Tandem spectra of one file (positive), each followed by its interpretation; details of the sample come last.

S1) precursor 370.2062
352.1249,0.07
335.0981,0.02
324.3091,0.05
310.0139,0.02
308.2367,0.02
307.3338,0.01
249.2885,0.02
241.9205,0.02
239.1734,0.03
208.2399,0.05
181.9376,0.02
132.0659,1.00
Formula candidates: C15H32NO9+, score 0.14. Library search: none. tR 1257 s. CE 35.

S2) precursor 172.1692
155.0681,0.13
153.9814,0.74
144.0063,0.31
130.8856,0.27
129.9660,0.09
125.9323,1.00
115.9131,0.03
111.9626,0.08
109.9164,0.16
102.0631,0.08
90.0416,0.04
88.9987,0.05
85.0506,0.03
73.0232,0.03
Best ion formula, uncertain: C10H22NO+. Some main peaks are unassigned, so the spectrum may be mixed. The spectrum may be mixed. tR 1259 s. CE 35.

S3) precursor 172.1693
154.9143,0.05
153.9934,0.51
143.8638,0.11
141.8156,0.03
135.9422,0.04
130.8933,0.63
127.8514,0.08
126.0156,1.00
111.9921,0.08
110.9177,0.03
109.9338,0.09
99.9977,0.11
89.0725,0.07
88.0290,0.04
Best ion formula, uncertain: C10H22NO+. Some main peaks are unassigned, so the spectrum may be mixed. The spectrum may be mixed. tR 1262 s. CE 35.

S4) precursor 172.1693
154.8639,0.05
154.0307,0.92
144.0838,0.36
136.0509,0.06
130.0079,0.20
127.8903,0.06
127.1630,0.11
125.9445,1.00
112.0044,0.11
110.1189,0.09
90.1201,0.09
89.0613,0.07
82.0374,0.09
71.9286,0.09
Best ion formula, uncertain: C10H22NO+. Some main peaks are unassigned, so the spectrum may be mixed. tR 1286 s. CE 35.

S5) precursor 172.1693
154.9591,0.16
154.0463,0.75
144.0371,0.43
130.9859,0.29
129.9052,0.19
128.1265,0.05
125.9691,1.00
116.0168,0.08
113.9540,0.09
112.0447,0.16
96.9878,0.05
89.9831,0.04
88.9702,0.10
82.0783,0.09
Best ion formula, uncertain: C10H22NO+. A better scan would help confirm this. Some main peaks are unassigned, so the spectrum may be mixed. tR 1287 s. CE 35.

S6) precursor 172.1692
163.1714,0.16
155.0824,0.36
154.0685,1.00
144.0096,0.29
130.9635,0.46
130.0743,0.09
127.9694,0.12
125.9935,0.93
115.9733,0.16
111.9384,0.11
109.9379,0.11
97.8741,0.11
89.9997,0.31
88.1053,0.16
Best ion formula, uncertain: C10H22NO+. A better scan would help confirm this. Some main peaks are unassigned, so the spectrum may be mixed. The spectrum may be mixed. tR 1311 s. CE 35.

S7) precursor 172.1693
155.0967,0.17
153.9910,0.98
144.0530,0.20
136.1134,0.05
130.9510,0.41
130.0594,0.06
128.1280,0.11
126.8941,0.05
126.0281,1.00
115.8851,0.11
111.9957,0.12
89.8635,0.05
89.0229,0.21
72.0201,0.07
Best ion formula, uncertain: C10H22NO+. Some main peaks are unassigned, so the spectrum may be mixed. tR 1313 s. CE 35.

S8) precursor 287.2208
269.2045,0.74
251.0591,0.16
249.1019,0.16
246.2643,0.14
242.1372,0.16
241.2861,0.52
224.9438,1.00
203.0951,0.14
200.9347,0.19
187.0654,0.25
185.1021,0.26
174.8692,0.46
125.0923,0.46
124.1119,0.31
No formula scored well. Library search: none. The spectrum may be mixed. tR 1330 s. CE 35.

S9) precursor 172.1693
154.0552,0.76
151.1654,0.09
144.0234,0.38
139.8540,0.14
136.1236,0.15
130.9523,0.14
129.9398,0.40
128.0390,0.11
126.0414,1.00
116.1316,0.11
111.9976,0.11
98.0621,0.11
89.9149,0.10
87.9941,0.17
Best ion formula, uncertain: C10H22NO+. Some main peaks are unassigned, so the spectrum may be mixed. tR 1334 s. CE 35.

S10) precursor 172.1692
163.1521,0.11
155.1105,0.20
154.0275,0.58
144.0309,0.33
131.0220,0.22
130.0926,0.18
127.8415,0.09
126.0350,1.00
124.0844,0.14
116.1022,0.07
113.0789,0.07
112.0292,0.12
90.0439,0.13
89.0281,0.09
Best ion formula, uncertain: C10H22NO+. A better scan would help confirm this. Some main peaks are unassigned, so the spectrum may be mixed. The spectrum may be mixed. tR 1338 s. CE 35.

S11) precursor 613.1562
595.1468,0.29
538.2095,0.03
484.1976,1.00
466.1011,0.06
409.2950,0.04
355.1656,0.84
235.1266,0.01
Formula candidates: C28H29ClF3N2O8+, score 0.88; C33H30N2O6PS+, score 0.10. The first would be C28H28ClF3N2O8 as [M+H]+. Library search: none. The spectrum may be mixed. tR 1344 s. CE 35.

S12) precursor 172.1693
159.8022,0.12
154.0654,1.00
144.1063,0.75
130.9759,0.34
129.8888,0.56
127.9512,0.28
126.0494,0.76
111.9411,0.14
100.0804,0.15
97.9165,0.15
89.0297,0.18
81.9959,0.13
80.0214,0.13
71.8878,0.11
Best ion formula, uncertain: C10H22NO+. Some main peaks are unassigned, so the spectrum may be mixed. tR 1358 s. CE 35.

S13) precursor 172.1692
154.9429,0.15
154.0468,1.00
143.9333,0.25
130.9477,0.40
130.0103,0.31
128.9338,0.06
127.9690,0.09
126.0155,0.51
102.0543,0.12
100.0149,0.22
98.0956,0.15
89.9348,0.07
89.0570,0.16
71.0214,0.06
Best ion formula, uncertain: C10H22NO+. A better scan would help confirm this. Some main peaks are unassigned, so the spectrum may be mixed. tR 1362 s. CE 35.

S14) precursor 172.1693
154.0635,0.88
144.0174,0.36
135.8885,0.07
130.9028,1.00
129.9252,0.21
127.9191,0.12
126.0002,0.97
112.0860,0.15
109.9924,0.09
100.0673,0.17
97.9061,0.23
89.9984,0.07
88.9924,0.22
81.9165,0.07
Best ion formula, uncertain: C10H22NO+. Some main peaks are unassigned, so the spectrum may be mixed. The spectrum may be mixed. tR 1385 s. CE 35.

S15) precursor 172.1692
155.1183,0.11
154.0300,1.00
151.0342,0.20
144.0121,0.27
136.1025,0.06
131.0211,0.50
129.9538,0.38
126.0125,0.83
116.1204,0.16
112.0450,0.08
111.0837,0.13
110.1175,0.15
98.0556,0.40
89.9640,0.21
Best ion formula, uncertain: C10H22NO+. Some main peaks are unassigned, so the spectrum may be mixed. The spectrum may be mixed. tR 1387 s. CE 35.

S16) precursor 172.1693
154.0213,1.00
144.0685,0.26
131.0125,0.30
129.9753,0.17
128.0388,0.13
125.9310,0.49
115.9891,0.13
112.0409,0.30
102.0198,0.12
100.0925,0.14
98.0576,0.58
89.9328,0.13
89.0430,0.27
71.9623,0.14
Best ion formula, uncertain: C10H22NO+. Some main peaks are unassigned, so the spectrum may be mixed. tR 1408 s. CE 35.

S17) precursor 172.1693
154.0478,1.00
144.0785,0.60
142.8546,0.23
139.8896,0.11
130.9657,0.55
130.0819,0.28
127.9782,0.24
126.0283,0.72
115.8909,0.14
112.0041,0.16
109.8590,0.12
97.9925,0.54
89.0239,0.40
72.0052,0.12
Best ion formula, uncertain: C10H22NO+. Some main peaks are unassigned, so the spectrum may be mixed. tR 1410 s. CE 35.

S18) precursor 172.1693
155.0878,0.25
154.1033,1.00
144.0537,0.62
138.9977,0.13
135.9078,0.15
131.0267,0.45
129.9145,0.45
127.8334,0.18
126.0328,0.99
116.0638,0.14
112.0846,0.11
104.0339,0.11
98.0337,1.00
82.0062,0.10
Best ion formula, uncertain: C10H22NO+. Some main peaks are unassigned, so the spectrum may be mixed. tR 1434 s. CE 35.

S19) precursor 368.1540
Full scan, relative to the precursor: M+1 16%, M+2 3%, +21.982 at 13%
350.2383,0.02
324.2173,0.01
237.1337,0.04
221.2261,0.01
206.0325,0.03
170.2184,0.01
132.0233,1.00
No formula scored well. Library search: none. tR 1448 s. CE 35.

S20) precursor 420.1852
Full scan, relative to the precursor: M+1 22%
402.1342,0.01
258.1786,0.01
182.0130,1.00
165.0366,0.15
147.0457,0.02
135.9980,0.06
No formula scored well. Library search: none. tR 1484 s. CE 35.

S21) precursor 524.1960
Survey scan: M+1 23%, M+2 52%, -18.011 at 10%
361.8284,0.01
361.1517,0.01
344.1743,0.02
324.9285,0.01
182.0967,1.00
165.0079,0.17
Formula candidates: C25H36NO7P2+, score 0.32. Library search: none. tR 1485 s. CE 35.

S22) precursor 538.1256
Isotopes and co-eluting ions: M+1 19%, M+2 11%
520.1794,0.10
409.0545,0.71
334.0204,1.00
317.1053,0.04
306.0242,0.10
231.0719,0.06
Formula candidates: C27H25NO9P+, score 0.26. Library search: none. tR 1490 s. CE 35.

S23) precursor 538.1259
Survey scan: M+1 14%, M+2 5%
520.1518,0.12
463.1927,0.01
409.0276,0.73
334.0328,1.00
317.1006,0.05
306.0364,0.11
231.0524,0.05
Formula candidates: C27H25NO9P+, score 0.30; C32H21NNaO6+, score 0.10. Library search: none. tR 1492 s. CE 35.

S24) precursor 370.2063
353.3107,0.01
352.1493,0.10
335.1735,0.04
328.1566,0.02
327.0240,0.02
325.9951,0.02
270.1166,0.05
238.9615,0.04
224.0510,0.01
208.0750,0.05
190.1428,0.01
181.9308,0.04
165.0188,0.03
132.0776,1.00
Formula candidates: C15H32NO9+, score 0.12. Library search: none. tR 1495 s. CE 35.

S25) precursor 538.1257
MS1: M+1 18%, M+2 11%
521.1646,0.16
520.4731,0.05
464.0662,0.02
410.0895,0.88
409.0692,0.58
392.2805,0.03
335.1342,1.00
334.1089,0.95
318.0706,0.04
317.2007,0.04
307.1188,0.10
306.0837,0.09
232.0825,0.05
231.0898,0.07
No formula scored well. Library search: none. tR 1503 s. CE 35.

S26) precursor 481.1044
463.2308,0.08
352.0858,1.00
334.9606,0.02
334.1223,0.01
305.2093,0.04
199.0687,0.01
Formula candidates: C22H22N2NaO7S+, score 0.12. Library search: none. The spectrum may be mixed. tR 1539 s. CE 35.

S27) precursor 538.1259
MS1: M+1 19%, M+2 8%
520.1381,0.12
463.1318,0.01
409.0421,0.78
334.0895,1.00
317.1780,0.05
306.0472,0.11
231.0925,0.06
Formula candidates: C27H25NO9P+, score 0.23. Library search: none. tR 1544 s. CE 35.

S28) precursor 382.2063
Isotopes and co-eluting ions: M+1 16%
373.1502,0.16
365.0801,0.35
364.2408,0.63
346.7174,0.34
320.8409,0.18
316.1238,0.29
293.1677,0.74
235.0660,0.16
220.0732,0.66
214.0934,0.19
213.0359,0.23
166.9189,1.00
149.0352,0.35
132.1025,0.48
No formula scored well. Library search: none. tR 1557 s. CE 35.

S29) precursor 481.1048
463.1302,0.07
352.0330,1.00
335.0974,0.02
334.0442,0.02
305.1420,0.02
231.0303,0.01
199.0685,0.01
Formula candidates: C16H25N4O9S2+, score 0.13. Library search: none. The spectrum may be mixed. tR 1561 s. CE 35.

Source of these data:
Listed for the study as a whole: Petroselinum crispum, blank sample
Acquired on: LTQ-FT (Thermo Fisher Scientific)
Sample metadata: tissue: shoot; cultivar: Paramount; organism: Petroselinum crispum; treatment: greenhouse grown
Dataset: LC-MS analysis of parsley
Repository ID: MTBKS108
